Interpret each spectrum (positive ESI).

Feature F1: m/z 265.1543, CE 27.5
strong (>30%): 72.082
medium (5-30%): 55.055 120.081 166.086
[M+H]+ of C14H20N2O3; probably Valylphenylalanine, CC(C)C(N)C(=O)NC(Cc1ccccc1)C(=O)O or a near isomer. Likely class: Carboxylic acids and derivatives. Estimated probability 0.77.
Candidates for C14H20N2O3 [M+H]+, with the chance of each: Valylphenylalanine, CC(C)C(N)C(=O)NC(Cc1ccccc1)C(=O)O (0.77) | not listed (0.23)
Fragment ions: m/z 55.055 C4H7+ | m/z 72.082 C4H10N+ | m/z 120.081 C8H10N+ | m/z 166.086 C9H12NO2+

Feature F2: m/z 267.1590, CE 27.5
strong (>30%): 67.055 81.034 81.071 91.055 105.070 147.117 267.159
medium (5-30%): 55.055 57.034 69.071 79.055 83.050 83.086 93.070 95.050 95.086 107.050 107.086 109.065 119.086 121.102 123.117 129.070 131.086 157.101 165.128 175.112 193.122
Likely formula C15H22O4 ([M+H]+, ion C15H23O4+). Estimated probability 0.74.
Candidates for C15H22O4 [M+H]+, with the chance of each: O=C(CCCCCCCc1ccco1)OCC1CO1 (in silico) (0.14) | not listed (0.86)
Fragment ions: m/z 55.055 C4H7+ | m/z 57.034 C3H5O+ | m/z 67.055 C5H7+ | m/z 69.071 C5H9+ | m/z 79.055 C6H7+ | m/z 81.034 C5H5O+ | m/z 81.071 C6H9+ | m/z 83.050 C5H7O+ | m/z 83.086 C6H11+ | m/z 91.055 C7H7+ | m/z 93.070 C7H9+ | m/z 95.050 C6H7O+ | m/z 95.086 C7H11+ | m/z 105.070 C8H9+ | m/z 107.050 C7H7O+ | m/z 107.086 C8H11+ | m/z 109.065 C7H9O+ | m/z 119.086 C9H11+ | m/z 121.102 C9H13+ | m/z 123.117 C9H15+ | m/z 129.070 C10H9+ | m/z 131.086 C10H11+ | m/z 147.117 C11H15+ | m/z 157.101 C12H13+ | m/z 165.128 C11H17O+ | m/z 175.112 C12H15O+ | m/z 193.122 C12H17O2+ | m/z 267.159 C15H23O4+ (precursor)

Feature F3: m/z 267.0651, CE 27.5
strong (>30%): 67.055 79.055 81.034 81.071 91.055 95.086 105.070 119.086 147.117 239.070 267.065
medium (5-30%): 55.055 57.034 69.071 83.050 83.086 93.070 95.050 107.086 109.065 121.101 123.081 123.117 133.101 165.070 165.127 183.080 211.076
Likely formula C16H10O4 ([M+H]+, ion C16H11O4+).

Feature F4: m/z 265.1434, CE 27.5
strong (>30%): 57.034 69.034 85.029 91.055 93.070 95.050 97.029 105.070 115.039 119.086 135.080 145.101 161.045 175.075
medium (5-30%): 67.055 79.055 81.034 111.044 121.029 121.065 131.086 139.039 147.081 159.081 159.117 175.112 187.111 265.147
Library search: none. Formula: undetermined. Neutral losses: C6H10O4 to 119.086. Small ions: 159.117 C12H15+, 145.101 C11H13+, 139.039 C7H7O3+, 135.080 C9H11O+, 131.086 C10H11+, 121.065 C8H9O+, 119.086 C9H11+, 115.039 C5H7O3+, 111.044 C6H7O2+, 105.070 C8H9+, 97.029 C5H5O2+, 95.050 C6H7O+, 93.070 C7H9+, 91.055 C7H7+, 85.029 C4H5O2+, 81.034 C5H5O+. Commonly read as 91.055 (benzyl or tropylium), though other structures fit.

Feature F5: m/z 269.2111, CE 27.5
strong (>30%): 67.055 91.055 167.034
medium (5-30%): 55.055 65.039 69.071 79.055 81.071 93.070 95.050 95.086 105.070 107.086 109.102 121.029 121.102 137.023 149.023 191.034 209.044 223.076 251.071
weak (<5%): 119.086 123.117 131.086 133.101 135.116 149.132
Composition C16H29O3+; not identified further. Estimated probability 0.99.
Fragment ions: m/z 55.055 C4H7+ | m/z 65.039 C5H5+ | m/z 67.055 C5H7+ | m/z 69.071 C5H9+ | m/z 79.055 C6H7+ | m/z 81.071 C6H9+ | m/z 91.055 C7H7+ | m/z 93.070 C7H9+ | m/z 95.050 C6H7O+ | m/z 95.086 C7H11+ | m/z 105.070 C8H9+ | m/z 107.086 C8H11+ | m/z 109.102 C8H13+ | m/z 119.086 C9H11+ | m/z 121.102 C9H13+ | m/z 123.117 C9H15+ | m/z 131.086 C10H11+ | m/z 133.101 C10H13+ | m/z 135.116 C10H15+ | m/z 149.132 C11H17+

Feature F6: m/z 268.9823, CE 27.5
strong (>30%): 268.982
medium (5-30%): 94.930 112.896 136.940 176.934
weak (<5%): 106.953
Likely inorganic or metal-containing ion. Estimated probability 0.65.

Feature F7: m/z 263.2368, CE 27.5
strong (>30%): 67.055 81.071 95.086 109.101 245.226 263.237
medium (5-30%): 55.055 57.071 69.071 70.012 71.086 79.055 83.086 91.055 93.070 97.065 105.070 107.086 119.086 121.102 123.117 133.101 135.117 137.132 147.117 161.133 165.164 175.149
Composition C18H31O+; not identified further. Likely class: Fatty Acyls. Estimated probability 1.00.
Fragment ions: m/z 55.055 C4H7+ | m/z 57.071 C4H9+ | m/z 67.055 C5H7+ | m/z 69.071 C5H9+ | m/z 71.086 C5H11+ | m/z 79.055 C6H7+ | m/z 81.071 C6H9+ | m/z 83.086 C6H11+ | m/z 91.055 C7H7+ | m/z 93.070 C7H9+ | m/z 95.086 C7H11+ | m/z 97.065 C6H9O+ | m/z 105.070 C8H9+ | m/z 107.086 C8H11+ | m/z 109.101 C8H13+ | m/z 119.086 C9H11+ | m/z 121.102 C9H13+ | m/z 123.117 C9H15+ | m/z 133.101 C10H13+ | m/z 135.117 C10H15+ | m/z 137.132 C10H17+ | m/z 147.117 C11H15+ | m/z 161.133 C12H17+ | m/z 165.164 C12H21+ | m/z 175.149 C13H19+ | m/z 245.226 C18H29+ | m/z 263.237 C18H31O+ (precursor)

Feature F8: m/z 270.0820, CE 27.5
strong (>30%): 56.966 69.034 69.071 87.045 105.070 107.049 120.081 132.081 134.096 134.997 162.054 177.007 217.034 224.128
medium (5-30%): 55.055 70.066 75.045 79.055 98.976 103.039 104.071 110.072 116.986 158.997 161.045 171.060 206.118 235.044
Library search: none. Formula: undetermined. Small ions: 161.045 C6H9O5+, 110.072 C5H8N3+, 103.039 C4H7O3+, 87.045 C4H7O2+. Commonly read as 110.072 (histidine immonium), though other structures fit.

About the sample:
Study organism: Morus alba
Mass spectrometer: Q Exactive
Data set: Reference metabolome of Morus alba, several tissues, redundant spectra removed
